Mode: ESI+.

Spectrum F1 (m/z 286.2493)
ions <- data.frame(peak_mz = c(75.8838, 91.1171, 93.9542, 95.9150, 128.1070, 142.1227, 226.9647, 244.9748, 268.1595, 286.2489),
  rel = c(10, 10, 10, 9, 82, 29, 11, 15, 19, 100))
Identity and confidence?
Ion formula probably C15H32N3O2+. Confidence 0.50. tR 82 s.
Fragment ions: 128.1070 C7H14NO+ loss of C8H18N2O; 142.1227 C8H16NO+ loss of C7H16N2O; 286.2489 C15H32N3O2+ (precursor)

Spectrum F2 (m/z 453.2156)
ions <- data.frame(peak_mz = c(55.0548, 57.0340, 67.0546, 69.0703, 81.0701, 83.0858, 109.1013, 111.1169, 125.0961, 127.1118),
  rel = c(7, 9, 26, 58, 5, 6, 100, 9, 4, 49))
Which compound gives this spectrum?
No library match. Ranked ion formulas (unconfirmed): C20H37O9S+ (score 0.19, explains 93%). Low-mass fragments fit 127.1118 C8H15O+, 111.1169 C8H15+, 109.1013 C8H13+, 83.0858 C6H11+, 69.0703 C5H9+, 67.0546 C5H7+, 57.0340 C3H5O+. tR 192 s.

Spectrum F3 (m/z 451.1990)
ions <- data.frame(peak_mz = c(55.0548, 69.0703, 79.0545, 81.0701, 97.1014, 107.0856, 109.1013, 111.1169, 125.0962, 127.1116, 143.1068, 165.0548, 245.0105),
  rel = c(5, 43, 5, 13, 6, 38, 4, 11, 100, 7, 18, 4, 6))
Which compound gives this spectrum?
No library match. No formula scored well. Low-mass fragments fit 143.1068 C8H15O2+, 127.1116 C8H15O+, 125.0962 C8H13O+, 111.1169 C8H15+, 107.0856 C8H11+, 97.1014 C7H13+, 81.0701 C6H9+, 69.0703 C5H9+. tR 197 s.

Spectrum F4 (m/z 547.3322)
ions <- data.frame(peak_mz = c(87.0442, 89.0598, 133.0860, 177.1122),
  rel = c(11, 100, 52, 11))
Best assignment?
Tentatively dodecaethylene glycol, OCCOCCOCCOCCOCCOCCOCCOCCOCCOCCOCCOCCO (C24H50O13, [M+H]+). Confidence 0.60. tR 163 s.
Chance of each structure for C24H50O13 [M+H]+: dodecaethylene glycol, OCCOCCOCCOCCOCCOCCOCCOCCOCCOCCOCCOCCO: 60%; something else: 40%
Fragment ions: 87.0442 C4H7O2+; 89.0598 C4H9O2+; 133.0860 C6H13O3+; 177.1122 C8H17O4+

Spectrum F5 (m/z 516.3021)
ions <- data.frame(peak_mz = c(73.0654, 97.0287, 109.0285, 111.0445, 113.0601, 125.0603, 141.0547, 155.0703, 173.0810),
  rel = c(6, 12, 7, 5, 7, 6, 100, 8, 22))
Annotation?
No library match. No formula scored well. Low-mass fragments fit 173.0810 C8H13O4+, 155.0703 C8H11O3+, 141.0547 C7H9O3+, 113.0601 C6H9O2+, 109.0285 C6H5O2+, 97.0287 C5H5O2+. tR 132 s.

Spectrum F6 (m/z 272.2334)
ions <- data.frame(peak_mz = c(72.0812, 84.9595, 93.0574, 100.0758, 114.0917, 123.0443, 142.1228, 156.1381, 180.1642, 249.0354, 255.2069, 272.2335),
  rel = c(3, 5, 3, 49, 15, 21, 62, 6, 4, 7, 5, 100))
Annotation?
Likely formula C14H29N3O2 ([M+H]+, ion C14H30N3O2+). Confidence 0.78. tR 84 s.
Chance of each structure for C14H29N3O2 [M+H]+: CCCCC(=O)NCCCCNCCCNC(C)=O (in silico): 16%; CCCCC(=O)NCCCNCCCCNC(C)=O (in silico): 5%; something else: 79%
Fragment ions: 72.0812 C4H10N+; 100.0758 C5H10NO+ loss of C9H20N2O; 114.0917 C6H12NO+ loss of C8H18N2O; 123.0443 C7H7O2+ loss of C7H23N3; 142.1228 C8H16NO+ loss of C6H14N2O; 156.1381 C9H18NO+ loss of C5H12N2O; 255.2069 C14H27N2O2+ loss of NH3; 272.2335 C14H30N3O2+ (precursor)

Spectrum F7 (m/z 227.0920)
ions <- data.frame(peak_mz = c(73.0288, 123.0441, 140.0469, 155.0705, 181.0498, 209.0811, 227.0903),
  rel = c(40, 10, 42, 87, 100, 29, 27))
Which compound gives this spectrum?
[M+H]+ of C11H14O5, probably COc1cc(C(=O)CCO)cc(OC)c1O. Confidence 0.73. tR 134 s.
Chance of each structure for C11H14O5 [M+H]+: COc1cc(C(=O)CCO)cc(OC)c1O: 73%; something else: 27%
Fragment ions: 73.0288 C3H5O2+ loss of C8H10O3; 123.0441 C7H7O2+ loss of C4H8O3; 140.0469 C7H8O3+•; 155.0705 C8H11O3+ (piece *c1cc(OC)c(O)c(OC)c1); 181.0498 C9H9O4+ loss of C2H6O; 209.0811 C11H13O4+ loss of H2O; 227.0903 C11H15O5+ (precursor)

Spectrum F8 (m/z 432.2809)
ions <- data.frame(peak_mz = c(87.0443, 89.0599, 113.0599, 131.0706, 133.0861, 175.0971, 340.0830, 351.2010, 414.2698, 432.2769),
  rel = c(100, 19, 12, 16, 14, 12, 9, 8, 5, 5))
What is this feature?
[M+NH4]+ of C18H38O10, probably Nonaethylene glycol, OCCOCCOCCOCCOCCOCCOCCOCCOCCO. Likely class: Organooxygen compounds. Confidence 0.78. tR 132 s.
Chance of each structure for C18H38O10 [M+NH4]+: Nonaethylene glycol, OCCOCCOCCOCCOCCOCCOCCOCCOCCO: 78%; something else: 22%
Fragment ions: 87.0443 C4H7O2+; 89.0599 C4H9O2+ (piece *CCOCCO); 113.0599 C6H9O2+; 131.0706 C6H11O3+; 133.0861 C6H13O3+ (piece *CCOCCOCCO); 175.0971 C8H15O4+; 351.2010 C16H31O8+ loss of C2H11NO2; 414.2698 C18H40NO9+ loss of H2O; 432.2769 C18H42NO10+ (precursor)

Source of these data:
Species: Homo sapiens
MS platform: Q Exactive
Sample metadata: method: C18 reverse phase, positive ESI, Q Exactive; extract: ethanol-water (9:1); clinical group: Staphylococcus aureus device infection; time: day 3; material: feces swab; treatment: bacteriophage therapy with antibiotics
Title: Bacteriophage
